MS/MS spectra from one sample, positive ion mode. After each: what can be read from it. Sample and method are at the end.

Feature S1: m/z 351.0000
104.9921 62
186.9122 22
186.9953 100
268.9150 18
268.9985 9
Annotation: Reads as salt cluster ion (C8H12O8Na5+). Confidence 0.88. It comes off at 2.7 min.

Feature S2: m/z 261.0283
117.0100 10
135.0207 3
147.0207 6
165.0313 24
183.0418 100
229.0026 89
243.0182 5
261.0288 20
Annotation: Reads as metal adduct ion. Confidence 0.72. It comes off at 2.3 min.

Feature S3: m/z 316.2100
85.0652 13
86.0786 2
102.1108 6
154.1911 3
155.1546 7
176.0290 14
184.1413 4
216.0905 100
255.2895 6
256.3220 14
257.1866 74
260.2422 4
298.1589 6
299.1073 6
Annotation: Ion formula probably C16H30NO5+. A better scan would help confirm this. Some main peaks are unassigned, so the spectrum may be mixed. It comes off at 3.2 min.

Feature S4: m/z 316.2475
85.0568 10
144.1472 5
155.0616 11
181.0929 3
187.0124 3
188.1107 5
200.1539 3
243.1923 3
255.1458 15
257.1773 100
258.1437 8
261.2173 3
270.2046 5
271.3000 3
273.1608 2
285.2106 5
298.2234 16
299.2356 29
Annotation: Ion formula probably C17H34NO4+. It comes off at 3.6 min.

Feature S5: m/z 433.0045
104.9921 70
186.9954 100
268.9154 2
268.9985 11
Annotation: Reads as salt cluster ion (C10H15O10Na6+). Confidence 0.87. It comes off at 2.7 min.

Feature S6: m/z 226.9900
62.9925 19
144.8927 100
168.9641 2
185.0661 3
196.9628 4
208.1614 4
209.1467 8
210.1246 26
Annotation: Reads as inorganic or metal-containing ion. A better scan would help confirm this. Confidence 0.78. It comes off at 2.8 min.

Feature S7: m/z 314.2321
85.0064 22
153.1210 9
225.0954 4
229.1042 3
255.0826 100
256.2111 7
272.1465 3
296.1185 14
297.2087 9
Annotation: Ion formula probably C17H32NO4+. A better scan would help confirm this. Some main peaks are unassigned, so the spectrum may be mixed. It comes off at 3.3 min.

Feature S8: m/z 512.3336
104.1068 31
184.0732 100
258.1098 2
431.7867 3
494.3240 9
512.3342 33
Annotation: A weak lead: LPC 16:0;O, C24H50NO8P, [M+H]+. Confidence 0.99. It comes off at 3.5 min.
Assigned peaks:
- 512.3342 C24H51NO8P+ (precursor)
- 494.3240 C24H49NO7P+ (loss of H2O)
- 184.0732 C5H15NO4P+
- 104.1068 C5H14NO+

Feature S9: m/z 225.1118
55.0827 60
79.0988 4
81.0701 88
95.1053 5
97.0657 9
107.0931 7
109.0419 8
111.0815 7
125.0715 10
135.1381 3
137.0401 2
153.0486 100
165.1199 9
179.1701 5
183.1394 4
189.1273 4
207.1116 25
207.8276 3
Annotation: Ion formula C12H17O4+; adduct and structure open. A better scan would help confirm this. Some main peaks are unassigned, so the spectrum may be mixed. It comes off at 3.7 min.

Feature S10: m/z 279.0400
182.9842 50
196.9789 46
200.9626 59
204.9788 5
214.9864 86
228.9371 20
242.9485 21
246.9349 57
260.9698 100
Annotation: Reads as inorganic or metal-containing ion. Confidence 0.65. It comes off at 2.2 min.

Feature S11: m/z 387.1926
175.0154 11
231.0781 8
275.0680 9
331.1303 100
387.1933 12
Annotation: Precursor loses C4H8 to 331.1303. Ranked ion formulas (unconfirmed): C19H32O6P+ 0.50. If C19H32O6P+: fragment formulas: 331.1303 C15H24O6P+, 275.0680 C11H16O6P+, 231.0781 C10H16O4P+, 175.0154 C6H8O4P+. It comes off at 4.0 min.

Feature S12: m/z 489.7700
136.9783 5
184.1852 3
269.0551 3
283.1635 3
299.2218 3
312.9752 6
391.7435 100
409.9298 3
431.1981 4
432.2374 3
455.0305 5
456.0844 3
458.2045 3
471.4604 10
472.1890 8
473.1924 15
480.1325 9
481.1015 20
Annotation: Reads as inorganic or metal-containing ion. A better scan would help confirm this. Confidence 0.78. It comes off at 2.1 min.

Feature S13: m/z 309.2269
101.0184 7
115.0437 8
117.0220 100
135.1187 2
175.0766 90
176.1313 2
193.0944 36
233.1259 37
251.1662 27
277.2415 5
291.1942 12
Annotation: Ion formula C15H33O6+; adduct and structure open. A better scan would help confirm this. Some main peaks are unassigned, so the spectrum may be mixed. It comes off at 2.9 min.

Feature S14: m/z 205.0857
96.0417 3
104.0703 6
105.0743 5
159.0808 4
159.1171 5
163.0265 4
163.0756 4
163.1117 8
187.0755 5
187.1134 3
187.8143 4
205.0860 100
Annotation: Ion formula probably C12H13O3+. It comes off at 2.1 min.

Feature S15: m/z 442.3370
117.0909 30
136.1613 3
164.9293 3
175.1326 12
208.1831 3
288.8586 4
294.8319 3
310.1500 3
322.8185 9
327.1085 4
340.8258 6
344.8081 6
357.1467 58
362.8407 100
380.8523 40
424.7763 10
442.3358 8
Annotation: Ion formula probably C21H48NO8+. Some main peaks are unassigned, so the spectrum may be mixed. It comes off at 3.3 min.

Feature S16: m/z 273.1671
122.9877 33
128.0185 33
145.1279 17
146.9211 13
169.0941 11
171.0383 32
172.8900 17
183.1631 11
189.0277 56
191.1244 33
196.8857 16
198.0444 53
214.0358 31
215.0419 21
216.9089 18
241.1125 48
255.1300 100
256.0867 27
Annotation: No annotation. It comes off at 2.8 min.

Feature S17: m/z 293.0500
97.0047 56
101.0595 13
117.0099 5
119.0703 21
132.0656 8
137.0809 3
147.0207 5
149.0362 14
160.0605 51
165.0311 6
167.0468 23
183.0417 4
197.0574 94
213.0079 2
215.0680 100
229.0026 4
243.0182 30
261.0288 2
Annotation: Fragments with one fitting formula: 119.0703 C5H11O3+, 101.0595 C5H9O2+. It comes off at 2.3 min.

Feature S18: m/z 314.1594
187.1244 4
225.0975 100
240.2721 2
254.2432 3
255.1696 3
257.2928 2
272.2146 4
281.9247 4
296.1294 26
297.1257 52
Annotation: Ion formula C15H24NO6+; adduct and structure open. A better scan would help confirm this. It comes off at 3.7 min.

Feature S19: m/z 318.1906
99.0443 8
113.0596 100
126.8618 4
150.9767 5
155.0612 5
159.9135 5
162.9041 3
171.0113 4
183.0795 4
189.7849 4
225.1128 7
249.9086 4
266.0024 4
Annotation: Ion formula probably C15H28NO6+. Confidence 0.79. It comes off at 3.7 min.
Assigned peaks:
- 225.1128 C12H17O4+ (loss of C3H11NO2)
- 113.0596 C6H9O2+
- 99.0443 C5H7O2+

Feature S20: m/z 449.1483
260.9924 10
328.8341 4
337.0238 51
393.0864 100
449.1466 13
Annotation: Precursor loses C4H8 to 393.0864. Ranked ion formulas (unconfirmed): C19H31O8P2+ 0.39; C24H27NaO5P+ 0.09. It comes off at 3.0 min.

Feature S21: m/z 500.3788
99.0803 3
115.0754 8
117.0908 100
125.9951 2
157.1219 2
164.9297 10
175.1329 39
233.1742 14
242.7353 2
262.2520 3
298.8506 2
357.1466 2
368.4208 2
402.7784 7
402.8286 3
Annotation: [M+NH4]+ of C24H50O9, probably PPG (8), CC(O)COC(C)COC(C)COC(C)COC(C)COC(C)COC(C)COC(C)CO. Likely class: Organooxygen compounds. Confidence 0.78. It comes off at 3.4 min.
Chance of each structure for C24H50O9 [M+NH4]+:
- PPG (8), CC(O)COC(C)COC(C)COC(C)COC(C)COC(C)COC(C)COC(C)CO (0.78)
- not listed (0.22)
Assigned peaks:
- 233.1742 C12H25O4+
- 175.1329 C9H19O3+
- 117.0908 C6H13O2+
- 115.0754 C6H11O2+

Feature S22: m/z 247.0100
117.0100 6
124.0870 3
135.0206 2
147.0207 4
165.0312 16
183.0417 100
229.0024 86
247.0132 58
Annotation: Ion formula probably C5H13O7P2+. Confidence 0.75. It comes off at 2.2 min.
Assigned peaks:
- 247.0132 C5H13O7P2+ (precursor)
- 229.0024 C5H11O6P2+ (loss of H2O)
- 165.0312 C5H10O4P+ (loss of H3O3P)
- 147.0207 C5H8O3P+ (loss of H5O4P)

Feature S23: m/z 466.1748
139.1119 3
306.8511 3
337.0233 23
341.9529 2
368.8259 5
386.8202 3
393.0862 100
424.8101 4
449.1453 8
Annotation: Ranked ion formulas (unconfirmed): C28H24N3O4+ 0.69. The first would be C28H23N3O4 as [M+H]+. It comes off at 3.0 min.

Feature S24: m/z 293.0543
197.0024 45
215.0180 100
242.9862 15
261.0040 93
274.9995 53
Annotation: Reads as inorganic or metal-containing ion. A better scan would help confirm this. Confidence 0.78. It comes off at 2.5 min.

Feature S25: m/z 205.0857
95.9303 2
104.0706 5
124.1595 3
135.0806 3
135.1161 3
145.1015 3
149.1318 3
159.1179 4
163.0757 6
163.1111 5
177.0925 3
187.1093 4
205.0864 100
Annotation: Ion formula probably C12H13O3+. A better scan would help confirm this. It comes off at 3.6 min.

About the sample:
Species: Homo sapiens
Instrument: LTQ Velos ETD
Sample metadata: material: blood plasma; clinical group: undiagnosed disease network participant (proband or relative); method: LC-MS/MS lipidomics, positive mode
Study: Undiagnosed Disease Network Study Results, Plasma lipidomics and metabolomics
